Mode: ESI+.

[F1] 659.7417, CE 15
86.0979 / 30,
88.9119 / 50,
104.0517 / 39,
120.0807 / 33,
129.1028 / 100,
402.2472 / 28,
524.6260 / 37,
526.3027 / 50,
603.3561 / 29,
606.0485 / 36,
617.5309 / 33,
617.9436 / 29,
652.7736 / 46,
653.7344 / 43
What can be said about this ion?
No confident formula. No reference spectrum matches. The spectrum may be mixed. tR 5.9 min.

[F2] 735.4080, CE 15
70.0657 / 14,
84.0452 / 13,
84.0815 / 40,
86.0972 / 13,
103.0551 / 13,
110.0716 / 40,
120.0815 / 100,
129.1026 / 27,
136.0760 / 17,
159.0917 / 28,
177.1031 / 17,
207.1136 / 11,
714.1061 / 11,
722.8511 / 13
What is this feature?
No confident formula. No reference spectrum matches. The spectrum may be mixed. tR 6.0 min.

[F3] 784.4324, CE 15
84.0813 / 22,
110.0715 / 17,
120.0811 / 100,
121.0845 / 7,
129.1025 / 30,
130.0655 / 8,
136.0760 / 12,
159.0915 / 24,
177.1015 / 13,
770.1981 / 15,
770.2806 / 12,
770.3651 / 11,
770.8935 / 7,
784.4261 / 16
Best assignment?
No confident formula. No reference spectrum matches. The spectrum may be mixed. tR 6.0 min.

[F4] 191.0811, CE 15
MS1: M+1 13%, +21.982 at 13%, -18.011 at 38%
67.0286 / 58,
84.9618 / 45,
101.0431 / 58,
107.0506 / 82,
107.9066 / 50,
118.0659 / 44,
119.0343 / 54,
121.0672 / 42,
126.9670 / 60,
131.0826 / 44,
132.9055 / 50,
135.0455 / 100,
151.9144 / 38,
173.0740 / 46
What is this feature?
Best ion formula, uncertain: C10H11N2O2+. Much of the strong signal is not assigned to this ion. tR 2.0 min.

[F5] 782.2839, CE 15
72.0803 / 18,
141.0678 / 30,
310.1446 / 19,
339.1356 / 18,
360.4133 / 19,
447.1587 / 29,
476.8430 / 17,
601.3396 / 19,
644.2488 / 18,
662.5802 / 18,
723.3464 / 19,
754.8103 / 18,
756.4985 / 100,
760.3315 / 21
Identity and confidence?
No confident formula. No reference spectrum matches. The spectrum may be mixed. tR 5.6 min.

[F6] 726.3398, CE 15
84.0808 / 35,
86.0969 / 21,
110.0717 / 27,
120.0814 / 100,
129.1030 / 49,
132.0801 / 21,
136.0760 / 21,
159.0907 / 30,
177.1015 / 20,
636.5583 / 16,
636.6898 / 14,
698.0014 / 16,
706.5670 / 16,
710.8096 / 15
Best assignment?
No confident formula. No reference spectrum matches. The spectrum may be mixed. tR 6.1 min.

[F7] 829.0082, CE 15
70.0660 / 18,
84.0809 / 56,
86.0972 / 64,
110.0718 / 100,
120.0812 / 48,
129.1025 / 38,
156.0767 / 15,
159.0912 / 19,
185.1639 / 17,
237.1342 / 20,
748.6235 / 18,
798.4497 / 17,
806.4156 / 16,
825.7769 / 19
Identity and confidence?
No confident formula. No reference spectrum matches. The spectrum may be mixed. tR 6.4 min.

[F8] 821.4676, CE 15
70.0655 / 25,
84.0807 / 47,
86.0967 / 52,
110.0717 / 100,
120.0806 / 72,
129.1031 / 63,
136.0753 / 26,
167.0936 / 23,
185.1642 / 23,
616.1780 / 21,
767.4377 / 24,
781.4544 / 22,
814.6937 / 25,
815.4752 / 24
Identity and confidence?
No confident formula. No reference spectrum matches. The spectrum may be mixed. tR 6.4 min.

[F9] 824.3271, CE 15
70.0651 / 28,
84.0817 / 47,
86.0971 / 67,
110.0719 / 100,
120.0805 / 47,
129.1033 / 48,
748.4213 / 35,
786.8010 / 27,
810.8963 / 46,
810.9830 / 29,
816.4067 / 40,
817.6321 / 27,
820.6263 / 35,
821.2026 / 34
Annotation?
No confident formula. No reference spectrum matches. The spectrum may be mixed. tR 6.5 min.

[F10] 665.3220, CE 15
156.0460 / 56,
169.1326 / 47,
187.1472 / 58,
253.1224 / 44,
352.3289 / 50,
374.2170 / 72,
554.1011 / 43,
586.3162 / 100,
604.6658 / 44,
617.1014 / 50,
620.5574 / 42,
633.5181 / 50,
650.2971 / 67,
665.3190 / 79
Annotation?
No confident formula. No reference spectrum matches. The spectrum may be mixed. tR 2.8 min.

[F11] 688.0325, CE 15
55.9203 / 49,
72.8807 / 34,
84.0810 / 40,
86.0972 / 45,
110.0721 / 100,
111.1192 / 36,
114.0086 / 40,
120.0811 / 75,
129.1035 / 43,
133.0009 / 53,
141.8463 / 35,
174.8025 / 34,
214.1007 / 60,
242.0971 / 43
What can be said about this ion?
No confident formula. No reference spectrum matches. The spectrum may be mixed. tR 6.3 min.

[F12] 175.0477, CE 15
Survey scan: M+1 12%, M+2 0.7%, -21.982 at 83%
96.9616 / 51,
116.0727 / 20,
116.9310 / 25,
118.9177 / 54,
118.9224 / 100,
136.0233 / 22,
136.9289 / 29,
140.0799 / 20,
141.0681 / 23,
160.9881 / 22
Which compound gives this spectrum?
Best ion formula, uncertain: C7H8N2NaO2+. This ion alone may not settle the call. Much of the strong signal is not assigned to this ion. tR 1.5 min.

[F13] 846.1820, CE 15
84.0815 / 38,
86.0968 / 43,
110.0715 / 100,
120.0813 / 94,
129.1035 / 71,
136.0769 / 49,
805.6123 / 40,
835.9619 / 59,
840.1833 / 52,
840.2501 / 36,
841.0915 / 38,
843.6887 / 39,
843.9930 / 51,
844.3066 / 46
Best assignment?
No confident formula. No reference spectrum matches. The spectrum may be mixed. tR 6.2 min.

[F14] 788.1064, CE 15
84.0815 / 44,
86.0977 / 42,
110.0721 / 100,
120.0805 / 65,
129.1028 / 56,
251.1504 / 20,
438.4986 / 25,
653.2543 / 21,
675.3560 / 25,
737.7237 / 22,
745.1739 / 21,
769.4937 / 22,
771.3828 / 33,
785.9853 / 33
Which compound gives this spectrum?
No confident formula. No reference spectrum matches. The spectrum may be mixed. tR 6.5 min.

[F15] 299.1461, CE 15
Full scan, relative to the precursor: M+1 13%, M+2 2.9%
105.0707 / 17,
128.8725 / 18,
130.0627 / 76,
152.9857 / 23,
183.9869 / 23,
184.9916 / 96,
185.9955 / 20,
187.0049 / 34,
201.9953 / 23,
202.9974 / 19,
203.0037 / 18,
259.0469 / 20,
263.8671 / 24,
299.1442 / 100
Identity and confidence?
No confident formula. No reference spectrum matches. tR 3.5 min.

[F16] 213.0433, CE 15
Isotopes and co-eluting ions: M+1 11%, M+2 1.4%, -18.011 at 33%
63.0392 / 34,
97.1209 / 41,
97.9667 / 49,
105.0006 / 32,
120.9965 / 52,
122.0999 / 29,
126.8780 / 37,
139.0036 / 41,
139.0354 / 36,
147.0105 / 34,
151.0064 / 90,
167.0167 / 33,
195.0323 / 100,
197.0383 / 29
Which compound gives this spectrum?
Ranked ion formulas (unconfirmed): C6H13O6S+ (36% of fragment height). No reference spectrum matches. tR 3.0 min.

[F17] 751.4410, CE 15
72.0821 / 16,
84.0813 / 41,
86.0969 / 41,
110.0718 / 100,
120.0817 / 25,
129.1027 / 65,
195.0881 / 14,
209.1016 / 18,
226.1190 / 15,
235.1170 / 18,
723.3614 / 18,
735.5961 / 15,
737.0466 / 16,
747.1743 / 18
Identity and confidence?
No confident formula. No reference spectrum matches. The spectrum may be mixed. tR 6.3 min.

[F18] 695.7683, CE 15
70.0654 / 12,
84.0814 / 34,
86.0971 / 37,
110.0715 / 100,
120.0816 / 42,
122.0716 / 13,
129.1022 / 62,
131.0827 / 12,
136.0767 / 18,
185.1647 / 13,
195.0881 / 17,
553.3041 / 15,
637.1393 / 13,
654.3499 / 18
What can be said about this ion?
No confident formula. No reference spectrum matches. The spectrum may be mixed. tR 6.3 min.

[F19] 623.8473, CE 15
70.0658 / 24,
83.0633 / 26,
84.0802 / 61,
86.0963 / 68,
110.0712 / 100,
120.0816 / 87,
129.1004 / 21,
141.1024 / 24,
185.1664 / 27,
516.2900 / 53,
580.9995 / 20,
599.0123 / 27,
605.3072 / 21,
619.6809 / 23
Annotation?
No confident formula. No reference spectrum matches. The spectrum may be mixed. tR 6.4 min.

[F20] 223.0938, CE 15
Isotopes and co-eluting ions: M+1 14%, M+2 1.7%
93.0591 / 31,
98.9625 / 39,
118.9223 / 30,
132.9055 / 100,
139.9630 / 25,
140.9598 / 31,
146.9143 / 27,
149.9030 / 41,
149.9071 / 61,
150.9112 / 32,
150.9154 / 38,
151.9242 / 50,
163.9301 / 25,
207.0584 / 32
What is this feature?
No confident formula. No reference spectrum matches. tR 3.8 min.

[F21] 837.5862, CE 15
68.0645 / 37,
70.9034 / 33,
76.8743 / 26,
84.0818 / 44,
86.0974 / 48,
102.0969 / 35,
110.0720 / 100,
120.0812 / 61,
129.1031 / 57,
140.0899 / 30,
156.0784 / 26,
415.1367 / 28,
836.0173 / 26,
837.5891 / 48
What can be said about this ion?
No confident formula. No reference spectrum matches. The spectrum may be mixed. tR 6.5 min.

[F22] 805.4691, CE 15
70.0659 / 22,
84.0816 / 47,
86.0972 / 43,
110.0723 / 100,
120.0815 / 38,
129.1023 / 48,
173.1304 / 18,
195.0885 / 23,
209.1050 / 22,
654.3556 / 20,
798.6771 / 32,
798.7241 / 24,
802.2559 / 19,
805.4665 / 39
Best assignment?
No confident formula. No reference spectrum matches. The spectrum may be mixed. tR 6.3 min.

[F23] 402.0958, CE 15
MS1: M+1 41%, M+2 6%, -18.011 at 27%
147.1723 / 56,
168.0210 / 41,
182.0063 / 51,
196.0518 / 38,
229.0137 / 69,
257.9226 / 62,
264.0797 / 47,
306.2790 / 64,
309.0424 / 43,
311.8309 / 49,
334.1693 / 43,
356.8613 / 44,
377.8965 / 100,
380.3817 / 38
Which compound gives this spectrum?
No confident formula. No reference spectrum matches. tR 3.0 min.

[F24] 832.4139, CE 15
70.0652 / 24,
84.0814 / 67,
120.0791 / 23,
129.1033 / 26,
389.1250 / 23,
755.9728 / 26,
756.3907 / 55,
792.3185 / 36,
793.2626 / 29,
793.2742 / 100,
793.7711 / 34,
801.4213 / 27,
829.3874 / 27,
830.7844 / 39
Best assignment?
No confident formula. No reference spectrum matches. The spectrum may be mixed. tR 5.9 min.

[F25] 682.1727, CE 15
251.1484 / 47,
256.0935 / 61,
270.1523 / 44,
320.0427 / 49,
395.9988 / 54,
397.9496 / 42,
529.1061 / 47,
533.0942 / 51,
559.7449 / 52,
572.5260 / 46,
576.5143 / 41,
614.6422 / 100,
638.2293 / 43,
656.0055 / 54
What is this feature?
No confident formula. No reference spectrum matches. The spectrum may be mixed. tR 2.7 min.

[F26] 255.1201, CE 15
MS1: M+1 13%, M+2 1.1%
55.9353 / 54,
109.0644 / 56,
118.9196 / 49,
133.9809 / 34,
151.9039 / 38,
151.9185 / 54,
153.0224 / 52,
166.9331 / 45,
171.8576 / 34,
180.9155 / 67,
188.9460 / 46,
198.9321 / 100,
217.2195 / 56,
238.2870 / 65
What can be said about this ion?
Precursor loses C6H10O4 to 109.0644. No confident formula. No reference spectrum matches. tR 2.9 min.

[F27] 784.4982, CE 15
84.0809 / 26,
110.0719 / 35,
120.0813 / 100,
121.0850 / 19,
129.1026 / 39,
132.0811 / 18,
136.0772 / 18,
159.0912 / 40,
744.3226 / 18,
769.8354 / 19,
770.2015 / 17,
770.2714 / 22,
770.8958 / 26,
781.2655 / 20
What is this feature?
No confident formula. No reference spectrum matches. The spectrum may be mixed. tR 6.1 min.

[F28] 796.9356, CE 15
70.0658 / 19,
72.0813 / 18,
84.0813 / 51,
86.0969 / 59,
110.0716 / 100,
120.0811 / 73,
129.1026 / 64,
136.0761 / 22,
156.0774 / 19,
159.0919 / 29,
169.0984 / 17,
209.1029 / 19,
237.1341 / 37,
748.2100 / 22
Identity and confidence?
No confident formula. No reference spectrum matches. The spectrum may be mixed. tR 6.4 min.

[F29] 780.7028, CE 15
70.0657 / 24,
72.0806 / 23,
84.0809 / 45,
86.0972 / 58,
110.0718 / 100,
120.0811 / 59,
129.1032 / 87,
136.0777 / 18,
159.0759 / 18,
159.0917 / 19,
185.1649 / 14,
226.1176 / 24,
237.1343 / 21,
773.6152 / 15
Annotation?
No confident formula. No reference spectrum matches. The spectrum may be mixed. tR 6.4 min.

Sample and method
Instrument: Waters SYNAPT G2-S
